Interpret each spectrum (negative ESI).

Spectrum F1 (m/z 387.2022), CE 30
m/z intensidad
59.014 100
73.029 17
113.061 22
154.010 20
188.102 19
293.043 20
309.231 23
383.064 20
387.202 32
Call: The ion is C19H31O8-. This scan alone may not settle the call. Estimated probability 0.97. The spectrum may be mixed. RT 15.8 min.
Peak formulas, by exact mass: m/z 387.202 precursor | m/z 113.061 C6H9O2- | m/z 73.029 C3H5O2- | m/z 59.014 C2H3O2-

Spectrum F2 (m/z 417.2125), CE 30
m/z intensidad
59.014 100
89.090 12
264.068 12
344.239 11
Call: The ion is C20H33O9-. This scan alone may not settle the call. Estimated probability 0.95. The spectrum may be mixed. RT 15.8 min.
Peak formulas, by exact mass: m/z 59.014 C2H3O2-

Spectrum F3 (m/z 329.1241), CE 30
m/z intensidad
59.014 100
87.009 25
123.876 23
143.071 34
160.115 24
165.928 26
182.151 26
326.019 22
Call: The ion is C15H21O8-. This scan alone may not settle the call. Estimated probability 0.94. The spectrum may be mixed. RT 15.8 min.
Peak formulas, by exact mass: m/z 143.071 C7H11O3- | m/z 87.009 C3H3O3- | m/z 59.014 C2H3O2-

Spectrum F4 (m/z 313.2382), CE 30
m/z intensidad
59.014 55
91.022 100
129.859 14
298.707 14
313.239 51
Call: Tentative composition C18H33O4-. Some main peaks are unassigned, so the spectrum may be mixed. The spectrum may be mixed. RT 15.8 min.

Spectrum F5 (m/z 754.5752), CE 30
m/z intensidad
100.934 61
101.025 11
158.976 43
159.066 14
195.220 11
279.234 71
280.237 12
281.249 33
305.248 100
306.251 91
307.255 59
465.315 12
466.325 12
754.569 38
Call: Likely the lipid PE O-38:3 (C43H82NO7P, [M-H]-). Estimated probability 0.87. RT 15.8 min.
Peak formulas, by exact mass: m/z 754.569 precursor | m/z 465.315 C27H46O4P- | m/z 305.248 C20H33O2- | m/z 281.249 C18H33O2- | m/z 279.234 C18H31O2- | m/z 159.066 C7H11O4- | m/z 101.025 C4H5O3-

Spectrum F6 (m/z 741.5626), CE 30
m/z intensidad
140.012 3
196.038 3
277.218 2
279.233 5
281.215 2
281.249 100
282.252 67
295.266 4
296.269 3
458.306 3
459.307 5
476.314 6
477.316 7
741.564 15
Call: Tentative composition C42H79NO7P-. The spectrum may be mixed. RT 15.8 min.

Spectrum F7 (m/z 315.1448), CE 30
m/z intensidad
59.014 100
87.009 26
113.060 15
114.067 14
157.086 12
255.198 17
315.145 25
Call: Tentative composition C15H23O7-. Estimated probability 0.57. RT 15.8 min.
Peak formulas, by exact mass: m/z 315.145 precursor | m/z 157.086 C8H13O3- | m/z 113.060 C6H9O2- | m/z 87.009 C3H3O3- | m/z 59.014 C2H3O2-

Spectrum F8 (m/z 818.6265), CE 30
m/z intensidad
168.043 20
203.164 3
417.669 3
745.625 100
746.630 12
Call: The ion is C45H89NO9P-. This scan alone may not settle the call. RT 15.8 min.

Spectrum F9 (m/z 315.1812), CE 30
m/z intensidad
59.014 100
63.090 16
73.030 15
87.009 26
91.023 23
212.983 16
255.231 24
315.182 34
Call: Tentative composition C16H27O6-. Estimated probability 0.66. The spectrum may be mixed. RT 15.8 min.
Peak formulas, by exact mass: m/z 315.182 precursor | m/z 87.009 C3H3O3- | m/z 73.030 C3H5O2- | m/z 59.014 C2H3O2-

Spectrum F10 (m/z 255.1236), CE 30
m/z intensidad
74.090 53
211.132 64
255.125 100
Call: The ion is C13H19O5-. This scan alone may not settle the call. The spectrum may be mixed. RT 15.8 min.

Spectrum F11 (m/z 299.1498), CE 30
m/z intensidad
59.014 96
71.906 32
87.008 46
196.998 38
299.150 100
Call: Tentative composition C15H23O6-. Estimated probability 0.64. The spectrum may be mixed. RT 15.8 min.
Peak formulas, by exact mass: m/z 299.150 precursor | m/z 87.008 C3H3O3- | m/z 59.014 C2H3O2-

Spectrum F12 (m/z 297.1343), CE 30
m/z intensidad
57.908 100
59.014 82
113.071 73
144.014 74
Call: Tentative composition C15H21O6-. This scan alone may not settle the call. The spectrum may be mixed. RT 15.8 min.

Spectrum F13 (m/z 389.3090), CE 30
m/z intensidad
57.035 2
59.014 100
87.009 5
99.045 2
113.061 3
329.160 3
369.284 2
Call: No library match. Ranked ion formulas (unconfirmed): C22H45O3S- 0.64. The first would be C22H46O3S as [M-H]-. If C22H45O3S-: fragment formulas: 87.009 C3H3O3-, 59.014 C2H3O2-. The spectrum may be mixed. RT 15.8 min.

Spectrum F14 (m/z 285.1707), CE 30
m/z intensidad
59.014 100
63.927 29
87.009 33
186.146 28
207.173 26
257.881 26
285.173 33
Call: Tentative composition C15H25O5-. Estimated probability 0.59. The spectrum may be mixed. RT 15.8 min.
Peak formulas, by exact mass: m/z 285.173 precursor | m/z 87.009 C3H3O3- | m/z 59.014 C2H3O2-

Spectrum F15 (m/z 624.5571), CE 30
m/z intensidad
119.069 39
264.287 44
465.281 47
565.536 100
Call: The ion is C38H74NO5-. This scan alone may not settle the call. Some main peaks are unassigned, so the spectrum may be mixed. RT 15.8 min.

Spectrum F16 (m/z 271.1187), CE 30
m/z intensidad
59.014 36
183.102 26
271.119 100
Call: The ion is C13H19O6-. This scan alone may not settle the call. Estimated probability 0.96. RT 15.8 min.
Peak formulas, by exact mass: m/z 271.119 precursor | m/z 59.014 C2H3O2-

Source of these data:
Organism or sample type: Caenorhabditis elegans
Acquired on: Thermo Orbitrap ID-X Tribrid
Sample: genotype: wild type; medium: NGM plates with OP50, 51 mM NaCl; material: whole worms (day 1 adults); method: negative mode lipidomics, C18; time: day 1 adult; sample source: C.Elegans tissue
Data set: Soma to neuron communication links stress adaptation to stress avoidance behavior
